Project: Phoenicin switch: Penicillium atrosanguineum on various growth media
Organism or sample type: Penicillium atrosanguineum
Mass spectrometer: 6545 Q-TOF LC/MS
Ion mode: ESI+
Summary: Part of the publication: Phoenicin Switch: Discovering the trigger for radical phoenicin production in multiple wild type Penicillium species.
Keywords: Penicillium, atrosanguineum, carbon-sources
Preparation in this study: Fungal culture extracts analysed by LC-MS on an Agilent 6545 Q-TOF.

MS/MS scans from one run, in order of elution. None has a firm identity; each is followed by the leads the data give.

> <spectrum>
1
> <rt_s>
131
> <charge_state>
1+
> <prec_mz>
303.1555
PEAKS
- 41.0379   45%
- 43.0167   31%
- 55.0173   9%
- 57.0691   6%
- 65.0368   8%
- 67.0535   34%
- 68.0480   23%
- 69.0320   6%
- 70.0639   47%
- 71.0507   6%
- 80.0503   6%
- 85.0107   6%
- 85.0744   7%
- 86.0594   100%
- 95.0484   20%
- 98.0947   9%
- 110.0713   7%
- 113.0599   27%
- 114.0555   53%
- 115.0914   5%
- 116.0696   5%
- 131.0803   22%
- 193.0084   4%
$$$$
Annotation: [M+H]+ of C13H22N2O6; best candidate, uncertain: CC(=O)NC(CCCN(O)C(=O)C=C(C)CCO)C(=O)O. Class: Carboxylic acids and derivatives. Estimated probability 0.53.
Peak assignments: 131.0803 = C5H11N2O2+; 116.0696 = C5H10NO2+; 114.0555 = C5H8NO2+; 113.0599 = C6H9O2+; 95.0484 = C6H7O+; 86.0594 = C4H8NO+; 80.0503 = C5H6N+; 70.0639 = C4H8N+; 67.0535 = C5H7+; 57.0691 = C4H9+; 55.0173 = C3H3O+; 41.0379 = C3H5+
Possible structures for C13H22N2O6 [M+H]+ (probability): 0.53 CC(=O)NC(CCCN(O)C(=O)C=C(C)CCO)C(=O)O; 0.47 none of these

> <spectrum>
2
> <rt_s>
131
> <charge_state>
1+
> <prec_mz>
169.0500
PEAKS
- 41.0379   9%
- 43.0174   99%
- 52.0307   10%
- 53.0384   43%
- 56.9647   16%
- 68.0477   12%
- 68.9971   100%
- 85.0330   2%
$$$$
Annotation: Ion formula probably C8H9O4+. Estimated probability 0.62.
Peak assignments: 68.9971 = C3HO2+; 53.0384 = C4H5+; 43.0174 = C2H3O+; 41.0379 = C3H5+

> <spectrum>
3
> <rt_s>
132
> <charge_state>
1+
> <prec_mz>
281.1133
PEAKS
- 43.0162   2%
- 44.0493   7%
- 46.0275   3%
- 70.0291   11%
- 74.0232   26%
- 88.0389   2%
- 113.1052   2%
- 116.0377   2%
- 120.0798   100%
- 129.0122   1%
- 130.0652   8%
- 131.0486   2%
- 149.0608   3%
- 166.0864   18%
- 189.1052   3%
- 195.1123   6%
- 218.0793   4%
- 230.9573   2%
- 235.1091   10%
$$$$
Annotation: Likely Asp-Phe, NC(CC(=O)O)C(=O)NC(Cc1ccccc1)C(=O)O or a close isomer (C13H16N2O5, [M+H]+). Estimated probability 0.75.
Peak assignments: 195.1123 = C10H15N2O2+ (C3H2O3 lost); 166.0864 = C9H12NO2+; 130.0652 = C9H8N+; 120.0798 = C8H10N+; 74.0232 = C2H4NO2+; 70.0291 = C3H4NO+; 44.0493 = C2H6N+
Possible structures for C13H16N2O5 [M+H]+ (probability): 0.19 beta-aspartyl-phenylalanine, NC(CC(=O)NC(Cc1ccccc1)C(=O)O)C(=O)O; 0.06 Asp-Phe, NC(CC(=O)O)C(=O)NC(Cc1ccccc1)C(=O)O; 0.75 none of these
